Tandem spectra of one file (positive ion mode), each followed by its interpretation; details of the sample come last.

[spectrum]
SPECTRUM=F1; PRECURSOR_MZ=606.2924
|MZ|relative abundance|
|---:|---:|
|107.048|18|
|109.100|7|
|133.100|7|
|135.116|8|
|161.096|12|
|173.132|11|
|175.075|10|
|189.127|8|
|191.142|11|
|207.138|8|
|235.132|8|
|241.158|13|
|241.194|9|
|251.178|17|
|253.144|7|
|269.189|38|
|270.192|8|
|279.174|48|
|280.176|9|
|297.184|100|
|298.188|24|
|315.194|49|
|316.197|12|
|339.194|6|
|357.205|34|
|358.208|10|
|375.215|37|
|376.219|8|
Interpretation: Ranked ion formulas (unconfirmed): C31H44NO11+ 0.13. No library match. Retention 160 s.

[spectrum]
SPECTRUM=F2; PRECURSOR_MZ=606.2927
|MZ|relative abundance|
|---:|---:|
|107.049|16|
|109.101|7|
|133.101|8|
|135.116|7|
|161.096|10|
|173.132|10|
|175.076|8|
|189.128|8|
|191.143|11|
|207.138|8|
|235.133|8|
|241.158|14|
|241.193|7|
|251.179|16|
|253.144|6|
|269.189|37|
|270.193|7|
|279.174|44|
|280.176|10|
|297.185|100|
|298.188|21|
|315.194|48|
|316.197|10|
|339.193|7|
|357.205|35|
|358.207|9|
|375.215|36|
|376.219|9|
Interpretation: Ranked ion formulas (unconfirmed): C31H44NO11+ 0.11. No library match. Retention 161 s.

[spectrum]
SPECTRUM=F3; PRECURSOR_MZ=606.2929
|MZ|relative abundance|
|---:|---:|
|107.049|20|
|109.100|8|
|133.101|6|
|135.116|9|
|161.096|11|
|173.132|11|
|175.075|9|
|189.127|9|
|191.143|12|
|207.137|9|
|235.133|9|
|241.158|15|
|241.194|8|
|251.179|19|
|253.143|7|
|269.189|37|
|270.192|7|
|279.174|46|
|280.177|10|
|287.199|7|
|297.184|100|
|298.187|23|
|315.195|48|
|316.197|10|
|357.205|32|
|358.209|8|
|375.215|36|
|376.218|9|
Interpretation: Ranked ion formulas (unconfirmed): C31H44NO11+ 0.10. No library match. Retention 161 s.

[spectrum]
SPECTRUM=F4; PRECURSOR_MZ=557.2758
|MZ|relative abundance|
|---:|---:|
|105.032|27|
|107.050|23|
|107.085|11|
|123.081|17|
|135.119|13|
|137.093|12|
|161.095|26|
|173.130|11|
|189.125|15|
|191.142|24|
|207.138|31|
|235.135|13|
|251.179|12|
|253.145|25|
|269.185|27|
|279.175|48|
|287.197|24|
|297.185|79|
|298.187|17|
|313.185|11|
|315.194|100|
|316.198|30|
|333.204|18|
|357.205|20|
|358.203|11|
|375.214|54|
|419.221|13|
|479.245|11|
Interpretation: Likely formula C31H40O9 ([M+H]+, ion C31H41O9+). This scan alone may not settle the call. Retention 162 s.
Peak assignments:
  105.032 C7H5O+
  107.050 C7H7O+
  107.085 C8H11+
  123.081 C8H11O+
  161.095 C11H13O+
  173.130 C13H17+
  189.125 C13H17O+
  191.142 C13H19O+
  207.138 C13H19O2+
  235.135 C14H19O3+
  251.179 C19H23+
  253.145 C14H21O4+
  279.175 C20H23O+
  287.197 C19H27O2+
  297.185 C20H25O2+
  313.185 C13H29O8+
  315.194 C20H27O3+
  333.204 C20H29O4+
  357.205 C22H29O4+
  419.221 C27H31O4+ loss of C4H10O5
  479.245 C29H35O6+ loss of C2H6O3

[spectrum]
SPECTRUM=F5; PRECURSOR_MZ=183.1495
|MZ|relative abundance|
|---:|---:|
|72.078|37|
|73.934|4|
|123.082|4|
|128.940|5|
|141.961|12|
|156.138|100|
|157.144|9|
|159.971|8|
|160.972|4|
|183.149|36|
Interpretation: Best ion formula, uncertain: C10H19N2O+. This scan alone may not settle the call. Retention 163 s.
Peak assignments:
  123.082 C8H11O+ loss of C2H8N2
  156.138 C9H18NO+ loss of HCN
  183.149 C10H19N2O+ (precursor)
Candidates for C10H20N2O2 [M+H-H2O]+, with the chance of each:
  Valrocemide, CCCC(CCC)C(=O)NCC(N)=O (0.30)
  other (0.70)

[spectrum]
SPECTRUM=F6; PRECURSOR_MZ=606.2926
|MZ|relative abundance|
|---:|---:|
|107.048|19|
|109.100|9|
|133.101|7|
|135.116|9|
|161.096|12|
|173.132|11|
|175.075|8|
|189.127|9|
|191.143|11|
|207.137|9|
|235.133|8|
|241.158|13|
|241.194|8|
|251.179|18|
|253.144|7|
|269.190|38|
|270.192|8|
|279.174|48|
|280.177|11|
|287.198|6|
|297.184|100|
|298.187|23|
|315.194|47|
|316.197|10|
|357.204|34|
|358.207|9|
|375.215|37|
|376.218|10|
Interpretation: Ranked ion formulas (unconfirmed): C31H44NO11+ 0.11. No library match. Retention 163 s.

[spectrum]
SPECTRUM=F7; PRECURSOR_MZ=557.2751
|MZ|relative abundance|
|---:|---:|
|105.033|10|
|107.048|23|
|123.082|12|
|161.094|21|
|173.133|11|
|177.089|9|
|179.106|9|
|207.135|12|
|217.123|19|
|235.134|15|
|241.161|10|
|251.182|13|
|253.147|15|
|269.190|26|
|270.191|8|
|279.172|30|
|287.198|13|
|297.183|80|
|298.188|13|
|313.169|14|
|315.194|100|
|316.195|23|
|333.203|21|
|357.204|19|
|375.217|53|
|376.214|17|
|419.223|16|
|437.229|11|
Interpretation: Likely formula C31H40O9 ([M+H]+, ion C31H41O9+). This scan alone may not settle the call. Retention 164 s.
Peak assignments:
  105.033 C7H5O+
  107.048 C7H7O+
  123.082 C8H11O+
  161.094 C11H13O+
  173.133 C13H17+
  177.089 C11H13O2+
  179.106 C11H15O2+
  207.135 C13H19O2+
  217.123 C14H17O2+
  235.134 C14H19O3+
  269.190 C19H25O+
  279.172 C20H23O+
  287.198 C19H27O2+
  297.183 C20H25O2+
  315.194 C20H27O3+
  333.203 C20H29O4+
  357.204 C22H29O4+
  375.217 C22H31O5+ loss of C9H10O4
  437.229 C27H33O5+ loss of C4H8O4

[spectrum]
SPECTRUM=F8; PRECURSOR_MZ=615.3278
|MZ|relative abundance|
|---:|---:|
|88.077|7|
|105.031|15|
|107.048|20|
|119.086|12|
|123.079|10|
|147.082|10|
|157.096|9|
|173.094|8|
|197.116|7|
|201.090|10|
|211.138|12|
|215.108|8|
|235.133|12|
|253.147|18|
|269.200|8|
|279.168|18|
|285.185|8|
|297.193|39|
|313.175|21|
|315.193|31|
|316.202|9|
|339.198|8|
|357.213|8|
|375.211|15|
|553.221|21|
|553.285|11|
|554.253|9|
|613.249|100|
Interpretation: The ion is C33H47N2O9+. This ion alone may not settle the call. Retention 165 s.
Peak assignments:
  88.077 C4H10NO+
  105.031 C2H5N2O3+
  107.048 C7H7O+
  119.086 C9H11+
  123.079 C8H11O+
  147.082 C10H11O+
  157.096 C7H13N2O2+
  173.094 C12H13O+
  197.116 C11H17O3+
  201.090 C13H13O2+
  215.108 C14H15O2+
  235.133 C14H19O3+
  269.200 C18H25N2+
  279.168 C15H23N2O3+
  285.185 C19H25O2+
  313.175 C15H25N2O5+
  375.211 C17H31N2O7+

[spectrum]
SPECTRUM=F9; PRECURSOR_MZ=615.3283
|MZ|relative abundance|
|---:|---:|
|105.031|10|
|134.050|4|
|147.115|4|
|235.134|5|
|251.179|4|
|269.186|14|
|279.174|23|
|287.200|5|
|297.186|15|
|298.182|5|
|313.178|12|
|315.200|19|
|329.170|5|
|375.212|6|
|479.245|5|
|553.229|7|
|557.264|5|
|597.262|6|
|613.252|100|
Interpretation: The ion is C33H47N2O9+. This ion alone may not settle the call. Retention 165 s.

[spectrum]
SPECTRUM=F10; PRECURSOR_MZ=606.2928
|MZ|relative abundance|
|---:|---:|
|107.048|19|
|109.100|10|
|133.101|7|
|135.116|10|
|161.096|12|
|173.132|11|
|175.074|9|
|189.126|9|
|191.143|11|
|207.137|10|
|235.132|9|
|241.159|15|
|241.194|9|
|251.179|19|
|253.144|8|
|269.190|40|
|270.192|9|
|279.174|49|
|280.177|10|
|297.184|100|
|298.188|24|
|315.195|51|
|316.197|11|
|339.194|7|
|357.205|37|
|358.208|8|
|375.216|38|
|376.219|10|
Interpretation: Best ion formula, uncertain: C31H44NO11+. This ion alone may not settle the call. Retention 166 s.
Peak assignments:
  107.048 C7H7O+
  109.100 C8H13+
  133.101 C10H13+
  135.116 C10H15+
  161.096 C11H13O+
  173.132 C13H17+
  175.074 C11H11O2+
  189.126 C13H17O+
  191.143 C13H19O+
  207.137 C13H19O2+
  235.132 C14H19O3+
  241.159 C17H21O+
  241.194 C18H25+
  251.179 C19H23+
  253.144 C14H21O4+
  269.190 C19H25O+
  279.174 C20H23O+
  297.184 C20H25O2+
  315.195 C20H27O3+
  339.194 C22H27O3+
  357.205 C22H29O4+
  375.216 C22H31O5+

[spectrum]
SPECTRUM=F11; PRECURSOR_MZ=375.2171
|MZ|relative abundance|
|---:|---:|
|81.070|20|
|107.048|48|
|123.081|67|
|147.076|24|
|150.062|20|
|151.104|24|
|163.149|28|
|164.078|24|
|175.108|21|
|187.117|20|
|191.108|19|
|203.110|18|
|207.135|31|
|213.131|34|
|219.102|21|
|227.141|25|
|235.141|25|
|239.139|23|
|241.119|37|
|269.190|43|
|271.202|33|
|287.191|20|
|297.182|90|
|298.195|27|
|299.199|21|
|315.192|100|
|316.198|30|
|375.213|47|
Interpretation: Likely formula C22H30O5 ([M+H]+, ion C22H31O5+). Retention 167 s.

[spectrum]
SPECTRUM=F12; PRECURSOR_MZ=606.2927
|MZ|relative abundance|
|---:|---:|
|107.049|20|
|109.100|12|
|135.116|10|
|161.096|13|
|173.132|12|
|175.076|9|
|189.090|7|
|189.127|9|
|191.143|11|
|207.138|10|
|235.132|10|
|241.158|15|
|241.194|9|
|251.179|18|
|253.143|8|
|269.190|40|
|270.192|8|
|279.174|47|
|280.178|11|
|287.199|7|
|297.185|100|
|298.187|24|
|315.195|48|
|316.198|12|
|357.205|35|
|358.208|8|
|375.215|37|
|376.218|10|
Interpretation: Best ion formula, uncertain: C31H44NO11+. This ion alone may not settle the call. Retention 167 s.
Peak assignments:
  107.049 C7H7O+
  109.100 C8H13+
  135.116 C10H15+
  161.096 C11H13O+
  173.132 C13H17+
  175.076 C11H11O2+
  189.090 C12H13O2+
  189.127 C13H17O+
  191.143 C13H19O+
  207.138 C13H19O2+
  235.132 C14H19O3+
  241.158 C17H21O+
  241.194 C18H25+
  251.179 C19H23+
  253.143 C14H21O4+
  269.190 C19H25O+
  279.174 C20H23O+
  287.199 C19H27O2+
  297.185 C20H25O2+
  315.195 C20H27O3+
  357.205 C22H29O4+
  375.215 C22H31O5+

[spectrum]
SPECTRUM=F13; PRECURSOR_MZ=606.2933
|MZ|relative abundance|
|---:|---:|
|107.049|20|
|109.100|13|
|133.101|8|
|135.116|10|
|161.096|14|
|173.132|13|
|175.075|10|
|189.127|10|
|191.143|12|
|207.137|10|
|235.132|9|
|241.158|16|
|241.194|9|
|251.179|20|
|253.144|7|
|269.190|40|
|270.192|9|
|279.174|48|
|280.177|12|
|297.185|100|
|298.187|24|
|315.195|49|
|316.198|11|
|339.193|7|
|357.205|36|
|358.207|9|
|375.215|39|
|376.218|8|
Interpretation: Best ion formula, uncertain: C31H44NO11+. This ion alone may not settle the call. Retention 169 s.
Peak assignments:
  107.049 C7H7O+
  109.100 C8H13+
  133.101 C10H13+
  135.116 C10H15+
  161.096 C11H13O+
  173.132 C13H17+
  175.075 C11H11O2+
  189.127 C13H17O+
  191.143 C13H19O+
  207.137 C13H19O2+
  235.132 C14H19O3+
  241.158 C17H21O+
  241.194 C18H25+
  251.179 C19H23+
  253.144 C14H21O4+
  269.190 C19H25O+
  279.174 C20H23O+
  297.185 C20H25O2+
  315.195 C20H27O3+
  339.193 C22H27O3+
  357.205 C22H29O4+
  375.215 C22H31O5+

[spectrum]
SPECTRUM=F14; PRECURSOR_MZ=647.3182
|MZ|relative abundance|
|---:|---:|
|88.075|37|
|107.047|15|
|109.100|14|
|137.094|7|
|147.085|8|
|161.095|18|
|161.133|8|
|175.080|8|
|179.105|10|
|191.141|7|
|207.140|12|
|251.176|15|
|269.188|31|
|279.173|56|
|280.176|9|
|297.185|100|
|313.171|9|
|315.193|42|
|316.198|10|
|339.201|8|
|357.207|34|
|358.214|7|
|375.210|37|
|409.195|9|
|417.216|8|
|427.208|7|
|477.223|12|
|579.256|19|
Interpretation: Losses from the precursor: C5H8 to 579.256. Fragments with one fitting formula: 88.075 C4H10NO+. No confident formula. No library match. Retention 169 s.

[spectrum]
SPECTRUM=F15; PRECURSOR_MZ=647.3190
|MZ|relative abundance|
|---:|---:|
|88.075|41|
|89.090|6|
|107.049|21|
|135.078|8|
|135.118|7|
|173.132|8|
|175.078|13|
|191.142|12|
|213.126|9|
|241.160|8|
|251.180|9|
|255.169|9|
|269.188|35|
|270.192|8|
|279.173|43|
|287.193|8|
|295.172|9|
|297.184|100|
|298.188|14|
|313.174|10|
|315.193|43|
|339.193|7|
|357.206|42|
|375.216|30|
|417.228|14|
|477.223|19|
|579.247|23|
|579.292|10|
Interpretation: Fragments with one fitting formula: 135.118 C10H15+, 88.075 C4H10NO+. No confident formula. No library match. Retention 170 s.

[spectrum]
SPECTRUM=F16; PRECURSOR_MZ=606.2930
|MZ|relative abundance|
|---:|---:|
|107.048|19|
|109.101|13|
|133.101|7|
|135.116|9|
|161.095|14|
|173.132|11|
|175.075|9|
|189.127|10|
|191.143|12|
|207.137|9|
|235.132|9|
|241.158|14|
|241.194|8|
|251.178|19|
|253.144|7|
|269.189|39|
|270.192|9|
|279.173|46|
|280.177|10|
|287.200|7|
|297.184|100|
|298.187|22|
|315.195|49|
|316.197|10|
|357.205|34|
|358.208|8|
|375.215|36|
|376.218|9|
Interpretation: Ranked ion formulas (unconfirmed): C31H44NO11+ 0.10. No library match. Retention 170 s.

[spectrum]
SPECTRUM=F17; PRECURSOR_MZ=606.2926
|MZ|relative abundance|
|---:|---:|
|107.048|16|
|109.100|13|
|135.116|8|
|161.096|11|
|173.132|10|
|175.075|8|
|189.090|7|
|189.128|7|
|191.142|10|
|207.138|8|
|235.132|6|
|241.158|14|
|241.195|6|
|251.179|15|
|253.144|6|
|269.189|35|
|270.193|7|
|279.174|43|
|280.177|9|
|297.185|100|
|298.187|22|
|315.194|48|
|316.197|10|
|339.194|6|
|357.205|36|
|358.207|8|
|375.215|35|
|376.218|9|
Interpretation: Ranked ion formulas (unconfirmed): C31H44NO11+ 0.12. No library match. Retention 171 s.

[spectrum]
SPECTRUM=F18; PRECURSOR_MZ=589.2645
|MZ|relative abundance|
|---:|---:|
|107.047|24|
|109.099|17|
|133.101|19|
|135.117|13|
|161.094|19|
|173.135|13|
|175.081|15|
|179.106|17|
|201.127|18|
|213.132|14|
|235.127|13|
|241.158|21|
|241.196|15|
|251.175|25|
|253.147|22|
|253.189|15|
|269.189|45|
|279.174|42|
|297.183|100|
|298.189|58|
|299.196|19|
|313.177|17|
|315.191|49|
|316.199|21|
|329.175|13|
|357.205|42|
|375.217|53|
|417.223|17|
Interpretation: Fragments with one fitting formula: 135.117 C10H15+. No confident formula. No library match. Retention 171 s.

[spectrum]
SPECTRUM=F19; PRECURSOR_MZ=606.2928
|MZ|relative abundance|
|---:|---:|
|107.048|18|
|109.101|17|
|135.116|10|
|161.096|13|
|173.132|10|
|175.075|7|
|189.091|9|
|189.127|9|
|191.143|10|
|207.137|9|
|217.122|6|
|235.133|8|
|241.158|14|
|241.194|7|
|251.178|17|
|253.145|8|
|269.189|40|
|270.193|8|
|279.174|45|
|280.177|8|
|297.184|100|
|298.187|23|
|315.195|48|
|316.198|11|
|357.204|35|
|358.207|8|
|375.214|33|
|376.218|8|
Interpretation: Ranked ion formulas (unconfirmed): C31H44NO11+ 0.12. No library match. Retention 172 s.

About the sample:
Organism or sample type: Euphorbia weberbaueri
Instrument: Maxis II q-TOF
Preparation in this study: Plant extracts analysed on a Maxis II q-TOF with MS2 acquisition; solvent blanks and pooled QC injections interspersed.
Title: Various plant parts
